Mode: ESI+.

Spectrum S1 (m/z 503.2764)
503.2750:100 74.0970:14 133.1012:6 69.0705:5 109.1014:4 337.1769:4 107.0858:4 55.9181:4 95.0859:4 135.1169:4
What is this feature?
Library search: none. No formula scored well. Low-mass fragments fit 109.1014 C8H13+, 107.0858 C8H11+, 95.0859 C7H11+, 74.0970 C4H12N+. RT 9.8 min.

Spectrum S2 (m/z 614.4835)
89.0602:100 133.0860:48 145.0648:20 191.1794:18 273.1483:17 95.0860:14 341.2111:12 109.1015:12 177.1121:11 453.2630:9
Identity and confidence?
Ion formula probably C31H68NO10+. RT 9.8 min.
Peak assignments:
- 89.0602 C4H9O2+
- 95.0860 C7H11+
- 109.1015 C8H13+
- 145.0648 C10H9O+
- 177.1121 C8H17O4+
- 191.1794 C14H23+
- 273.1483 C17H21O3+
Possible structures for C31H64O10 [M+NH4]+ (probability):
- CCCCCCCCCCCCCOCCOCCOCCOCCOCCOCCOCCOCCOCCO, p=0.14
- not listed, p=0.86

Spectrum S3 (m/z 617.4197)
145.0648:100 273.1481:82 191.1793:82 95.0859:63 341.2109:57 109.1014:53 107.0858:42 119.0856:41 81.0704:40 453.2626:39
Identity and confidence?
Ion formula probably C40H57O5+. This spectrum alone may not be enough to confirm it. RT 9.8 min.
Peak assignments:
- 81.0704 C6H9+
- 95.0859 C7H11+
- 107.0858 C8H11+
- 109.1014 C8H13+
- 119.0856 C9H11+
- 145.0648 C10H9O+
- 191.1793 C14H23+
- 273.1481 C17H21O3+
- 341.2109 C22H29O3+

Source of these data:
Source given for the study: environmental samples
MS platform: Q Exactive HF
Preparation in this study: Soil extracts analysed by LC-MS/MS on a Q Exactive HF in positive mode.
Material: forest soil
Method: positive mode LC-MS/MS, Q Exactive HF
Setting: forest
Title: Tuebingen Forest Soil Meta-Metabolome
